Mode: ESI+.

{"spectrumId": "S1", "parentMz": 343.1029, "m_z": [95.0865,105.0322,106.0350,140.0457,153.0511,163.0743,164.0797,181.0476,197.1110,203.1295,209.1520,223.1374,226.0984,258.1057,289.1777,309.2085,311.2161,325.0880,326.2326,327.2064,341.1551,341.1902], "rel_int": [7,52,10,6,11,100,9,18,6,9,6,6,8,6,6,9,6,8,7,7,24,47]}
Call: Mass differences fit C6H10O5 to 181.0476. Tentative composition C15H19O9+. Possibly formed in the source. (p = 0.78). Retention time: 4.0 min.

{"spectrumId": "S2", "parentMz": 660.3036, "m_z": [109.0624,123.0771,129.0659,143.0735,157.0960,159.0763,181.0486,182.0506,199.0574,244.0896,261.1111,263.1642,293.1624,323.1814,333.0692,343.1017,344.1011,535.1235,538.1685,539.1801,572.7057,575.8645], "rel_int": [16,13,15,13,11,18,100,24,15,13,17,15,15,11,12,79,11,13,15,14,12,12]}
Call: Tentative composition C34H46NO12+. Another ion of the same compound would help confirm this. (p = 0.85). Retention time: 4.0 min.

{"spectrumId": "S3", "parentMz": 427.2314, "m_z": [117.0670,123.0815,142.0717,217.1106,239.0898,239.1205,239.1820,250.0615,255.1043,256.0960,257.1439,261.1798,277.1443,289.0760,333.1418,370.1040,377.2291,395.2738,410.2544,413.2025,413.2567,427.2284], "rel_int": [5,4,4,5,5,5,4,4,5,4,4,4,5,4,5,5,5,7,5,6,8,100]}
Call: Ion formula C20H36NaO8+; adduct and structure open. Another ion of the same compound would help confirm this. Retention time: 4.1 min.

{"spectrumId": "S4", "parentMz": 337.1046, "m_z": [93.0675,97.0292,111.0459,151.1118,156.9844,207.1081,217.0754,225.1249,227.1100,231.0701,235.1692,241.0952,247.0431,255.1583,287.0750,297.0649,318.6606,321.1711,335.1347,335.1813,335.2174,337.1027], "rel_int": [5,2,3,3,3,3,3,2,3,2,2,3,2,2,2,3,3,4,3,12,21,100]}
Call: Tentative composition C18H18NaO5+. Another ion of the same compound would help confirm this. Retention time: 4.1 min.

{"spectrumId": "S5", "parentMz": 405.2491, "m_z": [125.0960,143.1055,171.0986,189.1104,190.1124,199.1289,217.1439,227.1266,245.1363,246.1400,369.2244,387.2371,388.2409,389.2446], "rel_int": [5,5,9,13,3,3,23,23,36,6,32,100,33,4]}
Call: Mass differences fit H2O to 387.2371, 2 H2O to 369.2244. Tentative composition C20H37O8+. Retention time: 4.1 min.

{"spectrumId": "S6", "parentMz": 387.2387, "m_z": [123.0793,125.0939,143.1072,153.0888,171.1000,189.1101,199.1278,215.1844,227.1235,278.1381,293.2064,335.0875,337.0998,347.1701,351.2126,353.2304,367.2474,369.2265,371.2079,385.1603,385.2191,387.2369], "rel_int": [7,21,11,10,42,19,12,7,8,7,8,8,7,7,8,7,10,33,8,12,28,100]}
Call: Mass differences fit H2O to 369.2265. Tentative composition C20H35O7+. Another ion of the same compound would help confirm this. (p = 0.80). Retention time: 4.1 min.

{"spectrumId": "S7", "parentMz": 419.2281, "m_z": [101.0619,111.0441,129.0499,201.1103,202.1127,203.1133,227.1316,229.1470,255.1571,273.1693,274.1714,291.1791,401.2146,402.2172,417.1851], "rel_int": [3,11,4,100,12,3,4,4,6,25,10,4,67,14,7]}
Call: Mass differences fit H2O to 401.2146, C6H10O4 to 273.1693. Main product ions: 401.2146 C20H33O8+, 273.1693 C14H25O5+, 201.1103 C10H17O4+, 111.0441 C6H7O2+. [M+H]+ of C20H34O9; best candidate, uncertain: (AA-BD)2 linear, O=C(O)CCCCC(=O)OCCCCOC(=O)CCCCC(=O)OCCCCO. (p = 0.62). Retention time: 4.2 min.
Ranked candidates for C20H34O9 [M+H]+: (AA-BD)2 linear, O=C(O)CCCCC(=O)OCCCCOC(=O)CCCCC(=O)OCCCCO, p=0.62; none of these, p=0.38

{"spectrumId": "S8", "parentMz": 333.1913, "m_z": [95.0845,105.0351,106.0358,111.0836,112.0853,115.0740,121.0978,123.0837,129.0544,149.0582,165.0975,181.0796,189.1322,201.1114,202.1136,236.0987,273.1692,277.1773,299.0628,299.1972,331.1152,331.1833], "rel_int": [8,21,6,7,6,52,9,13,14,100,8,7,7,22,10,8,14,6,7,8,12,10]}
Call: Mass differences fit C2H4O2 to 273.1692. Ion C16H29O7+, likely [M+H]+ of C16H28O7; structure open. A better scan would help confirm this. (p = 0.87). Retention time: 4.2 min.

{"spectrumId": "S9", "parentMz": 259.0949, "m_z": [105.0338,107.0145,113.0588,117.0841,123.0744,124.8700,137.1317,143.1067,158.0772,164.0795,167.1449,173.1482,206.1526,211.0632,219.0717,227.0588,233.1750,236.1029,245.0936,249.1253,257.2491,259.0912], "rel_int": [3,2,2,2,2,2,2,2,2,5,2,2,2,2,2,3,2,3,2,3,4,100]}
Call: Ion formula C13H16NaO4+; adduct and structure open. Another ion of the same compound would help confirm this. Retention time: 4.2 min.

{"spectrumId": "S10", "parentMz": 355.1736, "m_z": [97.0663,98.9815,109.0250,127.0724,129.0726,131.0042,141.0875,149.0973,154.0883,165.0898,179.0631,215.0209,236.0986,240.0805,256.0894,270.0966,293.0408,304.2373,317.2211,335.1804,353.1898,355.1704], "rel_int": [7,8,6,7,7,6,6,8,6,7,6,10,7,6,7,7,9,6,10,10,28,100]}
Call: Tentative composition C16H28NaO7+. Another ion of the same compound would help confirm this. Retention time: 4.2 min.

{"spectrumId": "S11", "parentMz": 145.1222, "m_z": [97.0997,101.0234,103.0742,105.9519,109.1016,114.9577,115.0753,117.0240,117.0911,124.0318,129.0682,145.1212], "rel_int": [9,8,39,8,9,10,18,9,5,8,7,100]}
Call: Mass differences fit C2H4 to 117.0911, 2 H2O to 109.1016, C3H6 to 103.0742. Main product ions: 117.0911 C6H13O2+, 115.0753 C6H11O2+, 109.1016 C8H13+, 103.0742 C5H11O2+, 97.0997 C7H13+. Ion C8H17O2+, likely [M+H]+ of C8H16O2; structure open. (p = 0.74). Retention time: 4.3 min.
Ranked candidates for C8H16O2 [M+H]+: Methyl heptanoate, CCCCCCC(=O)OC, p=0.39; octanoate, CCCCCCCC(=O)O, p=0.14; Valeraldehyde propyleneglycol acetal, CCCCC1OCC(C)O1, p=0.09; none of these, p=0.38

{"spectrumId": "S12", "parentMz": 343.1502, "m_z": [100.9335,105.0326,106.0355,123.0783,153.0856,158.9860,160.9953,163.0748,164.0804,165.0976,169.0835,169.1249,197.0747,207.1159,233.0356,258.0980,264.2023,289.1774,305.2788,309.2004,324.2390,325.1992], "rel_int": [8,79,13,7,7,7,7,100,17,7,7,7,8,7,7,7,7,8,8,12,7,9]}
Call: Tentatively Di(propylene glycol) dibenzoate, CC(COCC(C)OC(=O)c1ccccc1)OC(=O)c1ccccc1 or a related isomer (C20H22O5, [M+H]+). A better scan would help confirm this. (p = 0.68). Retention time: 4.3 min.
Ranked candidates for C20H22O5 [M+H]+: Di(propylene glycol) dibenzoate, CC(COCC(C)OC(=O)c1ccccc1)OC(=O)c1ccccc1, p=0.26; 2-(2-benzoyloxypropoxy)propyl benzoate, CC(COC(=O)c1ccccc1)OCC(C)OC(=O)c1ccccc1, p=0.18; 3-(3-benzoyloxypropoxy)propyl benzoate, O=C(OCCCOCCCOC(=O)c1ccccc1)c1ccccc1, p=0.07; none of these, p=0.49

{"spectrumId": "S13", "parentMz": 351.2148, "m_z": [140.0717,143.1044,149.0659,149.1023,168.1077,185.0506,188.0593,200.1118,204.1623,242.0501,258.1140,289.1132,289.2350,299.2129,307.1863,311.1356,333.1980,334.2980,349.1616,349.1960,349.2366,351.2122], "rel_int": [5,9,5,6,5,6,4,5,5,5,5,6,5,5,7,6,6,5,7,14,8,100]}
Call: Tentative composition C18H32NaO5+. Another ion of the same compound would help confirm this. Retention time: 4.4 min.

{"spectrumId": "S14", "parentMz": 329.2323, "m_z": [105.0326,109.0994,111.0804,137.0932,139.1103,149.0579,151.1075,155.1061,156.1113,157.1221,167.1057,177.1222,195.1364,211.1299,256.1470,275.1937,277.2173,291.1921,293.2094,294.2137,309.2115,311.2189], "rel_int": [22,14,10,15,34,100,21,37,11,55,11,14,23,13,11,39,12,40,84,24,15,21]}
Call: Mass differences fit H2O to 311.2189, 2 H2O to 293.2094. Fragment formulas: 293.2094 C18H29O3+, 195.1364 C12H19O2+, 157.1221 C9H17O2+, 155.1061 C9H15O2+, 149.0579 C9H9O2+, 139.1103 C9H15O+. Tentative composition C18H33O5+. (p = 0.54). Retention time: 4.4 min.

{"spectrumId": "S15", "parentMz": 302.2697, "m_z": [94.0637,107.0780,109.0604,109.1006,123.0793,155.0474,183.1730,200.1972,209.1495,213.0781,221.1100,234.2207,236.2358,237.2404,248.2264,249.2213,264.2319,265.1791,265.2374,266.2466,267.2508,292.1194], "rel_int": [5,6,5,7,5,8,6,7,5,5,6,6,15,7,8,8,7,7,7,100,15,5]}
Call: Mass differences fit 2 H2O to 266.2466. Tentative composition C17H36NO3+. A better scan would help confirm this. (p = 0.74). Retention time: 4.4 min.

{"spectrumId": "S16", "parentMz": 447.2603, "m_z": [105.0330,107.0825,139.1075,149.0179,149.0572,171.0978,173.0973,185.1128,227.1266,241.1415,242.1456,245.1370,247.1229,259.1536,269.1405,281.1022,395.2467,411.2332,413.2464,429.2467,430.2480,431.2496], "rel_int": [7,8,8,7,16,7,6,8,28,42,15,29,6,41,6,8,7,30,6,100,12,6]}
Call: Mass differences fit H2O to 429.2467. Tentative composition C22H39O9+. Retention time: 4.5 min.

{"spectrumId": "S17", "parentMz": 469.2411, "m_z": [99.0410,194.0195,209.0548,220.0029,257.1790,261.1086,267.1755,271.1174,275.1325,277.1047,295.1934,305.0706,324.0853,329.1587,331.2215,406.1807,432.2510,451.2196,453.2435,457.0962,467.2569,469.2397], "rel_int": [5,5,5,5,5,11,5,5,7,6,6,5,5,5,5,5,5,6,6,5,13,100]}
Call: Ion formula C22H38NaO9+; adduct and structure open. Another ion of the same compound would help confirm this. Retention time: 4.5 min.

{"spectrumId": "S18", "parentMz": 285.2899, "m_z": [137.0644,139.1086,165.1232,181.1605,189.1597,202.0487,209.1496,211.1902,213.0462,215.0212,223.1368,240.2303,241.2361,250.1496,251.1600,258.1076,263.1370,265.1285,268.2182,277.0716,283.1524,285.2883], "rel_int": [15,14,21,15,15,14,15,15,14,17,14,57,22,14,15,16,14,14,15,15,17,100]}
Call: Mass differences fit C2H7N to 240.2303. Tentative composition C17H37N2O+. A better scan would help confirm this. Much of the strong signal is not assigned to this ion. Retention time: 4.6 min.

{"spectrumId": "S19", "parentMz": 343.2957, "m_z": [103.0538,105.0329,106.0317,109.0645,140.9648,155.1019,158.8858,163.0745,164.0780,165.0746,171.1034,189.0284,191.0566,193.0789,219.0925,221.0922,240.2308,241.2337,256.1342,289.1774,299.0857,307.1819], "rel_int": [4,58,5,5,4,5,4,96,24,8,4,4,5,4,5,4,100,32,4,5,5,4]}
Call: Tentative composition C19H39N2O3+. A better scan would help confirm this. (p = 0.81). Retention time: 4.6 min.

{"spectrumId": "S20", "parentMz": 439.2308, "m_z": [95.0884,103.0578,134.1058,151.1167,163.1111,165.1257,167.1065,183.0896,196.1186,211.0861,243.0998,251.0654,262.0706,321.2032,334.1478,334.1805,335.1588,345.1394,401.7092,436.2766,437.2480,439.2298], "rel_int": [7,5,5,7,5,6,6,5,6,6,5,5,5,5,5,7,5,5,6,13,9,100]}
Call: Tentative composition C21H36NaO8+. Another ion of the same compound would help confirm this. Retention time: 4.6 min.

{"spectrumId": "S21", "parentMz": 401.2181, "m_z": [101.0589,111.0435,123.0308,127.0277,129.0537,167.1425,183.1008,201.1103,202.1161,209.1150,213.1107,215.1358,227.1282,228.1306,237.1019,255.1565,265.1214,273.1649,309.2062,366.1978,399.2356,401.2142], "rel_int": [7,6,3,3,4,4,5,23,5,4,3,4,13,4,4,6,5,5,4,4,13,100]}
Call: Mass differences fit C6H10O4 to 255.1565. Tentative composition C20H33O8+. A better scan would help confirm this. (p = 0.80). Retention time: 4.6 min.

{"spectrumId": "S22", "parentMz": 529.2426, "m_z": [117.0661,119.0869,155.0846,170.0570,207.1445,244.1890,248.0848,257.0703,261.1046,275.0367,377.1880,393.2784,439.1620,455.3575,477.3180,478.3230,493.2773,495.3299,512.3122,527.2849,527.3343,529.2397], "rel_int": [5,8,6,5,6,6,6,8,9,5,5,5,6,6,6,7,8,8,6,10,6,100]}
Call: Tentative composition C24H42KO10+. Another ion of the same compound would help confirm this. Retention time: 4.7 min.

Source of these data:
Source: Homo sapiens
Mass spectrometer: maXis
Study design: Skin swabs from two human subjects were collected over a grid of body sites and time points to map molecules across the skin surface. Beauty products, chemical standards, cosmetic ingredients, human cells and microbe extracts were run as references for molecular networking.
Material: skin swab
Data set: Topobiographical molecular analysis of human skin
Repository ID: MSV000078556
